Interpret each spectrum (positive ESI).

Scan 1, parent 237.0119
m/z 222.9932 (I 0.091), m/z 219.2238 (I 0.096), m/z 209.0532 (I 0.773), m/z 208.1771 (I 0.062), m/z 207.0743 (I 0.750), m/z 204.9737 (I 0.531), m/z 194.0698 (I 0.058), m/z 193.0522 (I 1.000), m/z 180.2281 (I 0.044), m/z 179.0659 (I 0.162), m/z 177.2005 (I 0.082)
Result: Reads as inorganic or metal-containing ion. This scan alone may not settle the call. Estimated probability 0.65. Retention time: 719 s.

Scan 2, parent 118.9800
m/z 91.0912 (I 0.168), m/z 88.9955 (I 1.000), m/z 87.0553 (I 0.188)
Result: Reads as inorganic or metal-containing ion. This scan alone may not settle the call. Estimated probability 0.78. Retention time: 719 s.

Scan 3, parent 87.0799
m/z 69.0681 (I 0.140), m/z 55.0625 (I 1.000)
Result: The ion is C5H11O+. This scan alone may not settle the call. Much of the strong signal is not assigned to this ion. Retention time: 720 s.

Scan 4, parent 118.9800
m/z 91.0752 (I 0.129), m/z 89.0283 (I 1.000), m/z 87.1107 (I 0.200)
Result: Reads as inorganic or metal-containing ion. This scan alone may not settle the call. Estimated probability 0.78. Retention time: 720 s.

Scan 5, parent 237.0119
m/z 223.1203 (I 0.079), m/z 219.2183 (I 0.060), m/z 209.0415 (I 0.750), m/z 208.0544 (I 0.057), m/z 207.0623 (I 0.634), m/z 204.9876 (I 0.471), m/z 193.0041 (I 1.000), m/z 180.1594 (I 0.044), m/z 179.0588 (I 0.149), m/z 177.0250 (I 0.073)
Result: Reads as inorganic or metal-containing ion. This scan alone may not settle the call. Estimated probability 0.69. Retention time: 720 s.

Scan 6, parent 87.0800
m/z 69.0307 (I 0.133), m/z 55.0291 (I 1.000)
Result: The ion is C5H11O+. This scan alone may not settle the call. Much of the strong signal is not assigned to this ion. Retention time: 721 s.

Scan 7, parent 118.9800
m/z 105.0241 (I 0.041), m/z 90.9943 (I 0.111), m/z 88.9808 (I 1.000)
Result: Reads as inorganic or metal-containing ion. This scan alone may not settle the call. Estimated probability 0.78. Retention time: 721 s.

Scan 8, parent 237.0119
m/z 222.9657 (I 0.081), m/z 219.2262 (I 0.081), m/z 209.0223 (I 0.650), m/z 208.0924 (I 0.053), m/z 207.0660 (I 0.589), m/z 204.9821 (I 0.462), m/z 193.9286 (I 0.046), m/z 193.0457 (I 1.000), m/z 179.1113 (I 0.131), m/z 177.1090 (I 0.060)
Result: Likely calcium adduct ion: CaC9H11NO2S+. Estimated probability 0.56. Retention time: 721 s.

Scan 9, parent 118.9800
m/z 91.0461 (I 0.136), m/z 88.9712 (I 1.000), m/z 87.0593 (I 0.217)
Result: Reads as inorganic or metal-containing ion. This scan alone may not settle the call. Estimated probability 0.78. Retention time: 722 s.

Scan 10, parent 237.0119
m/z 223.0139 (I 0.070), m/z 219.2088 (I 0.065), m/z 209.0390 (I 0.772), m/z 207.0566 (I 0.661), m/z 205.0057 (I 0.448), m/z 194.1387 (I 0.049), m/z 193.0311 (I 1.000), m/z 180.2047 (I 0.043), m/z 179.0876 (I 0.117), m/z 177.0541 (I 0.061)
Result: Reads as inorganic or metal-containing ion. This scan alone may not settle the call. Estimated probability 0.71. Retention time: 722 s.

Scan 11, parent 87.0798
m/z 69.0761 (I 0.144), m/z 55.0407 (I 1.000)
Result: The ion is C5H11O+. This scan alone may not settle the call. Much of the strong signal is not assigned to this ion. Retention time: 723 s.

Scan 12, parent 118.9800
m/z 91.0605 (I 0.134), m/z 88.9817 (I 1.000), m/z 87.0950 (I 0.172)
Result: Reads as inorganic or metal-containing ion. This scan alone may not settle the call. Estimated probability 0.78. Retention time: 723 s.

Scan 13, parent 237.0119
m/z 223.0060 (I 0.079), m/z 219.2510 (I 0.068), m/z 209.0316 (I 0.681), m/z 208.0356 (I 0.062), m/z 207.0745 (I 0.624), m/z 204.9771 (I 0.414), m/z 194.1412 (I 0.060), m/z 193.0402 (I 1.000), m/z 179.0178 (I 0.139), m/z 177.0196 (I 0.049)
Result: Reads as inorganic or metal-containing ion. This scan alone may not settle the call. Estimated probability 0.78. Retention time: 724 s.

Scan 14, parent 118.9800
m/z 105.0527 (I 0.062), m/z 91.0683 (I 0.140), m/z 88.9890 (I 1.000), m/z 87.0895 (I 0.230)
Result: Reads as inorganic or metal-containing ion. This scan alone may not settle the call. Estimated probability 0.78. Retention time: 724 s.

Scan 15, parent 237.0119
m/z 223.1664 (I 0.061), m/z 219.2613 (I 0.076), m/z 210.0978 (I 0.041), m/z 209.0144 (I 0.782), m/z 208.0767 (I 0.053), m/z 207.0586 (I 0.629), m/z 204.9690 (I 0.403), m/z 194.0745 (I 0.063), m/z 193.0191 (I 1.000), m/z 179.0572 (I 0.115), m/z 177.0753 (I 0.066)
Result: Reads as inorganic or metal-containing ion. This scan alone may not settle the call. Estimated probability 0.78. Retention time: 725 s.

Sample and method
Species: Homo sapiens
Mass spectrometer: LTQ Orbitrap Velos (Thermo Scientific)
Preparation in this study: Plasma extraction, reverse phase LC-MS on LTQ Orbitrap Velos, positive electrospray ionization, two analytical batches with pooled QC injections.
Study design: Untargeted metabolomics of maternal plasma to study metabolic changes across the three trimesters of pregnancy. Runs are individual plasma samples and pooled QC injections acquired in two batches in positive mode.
Material: maternal plasma
Title: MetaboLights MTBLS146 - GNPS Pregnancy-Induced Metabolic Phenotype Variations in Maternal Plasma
Keywords: Homo sapiens
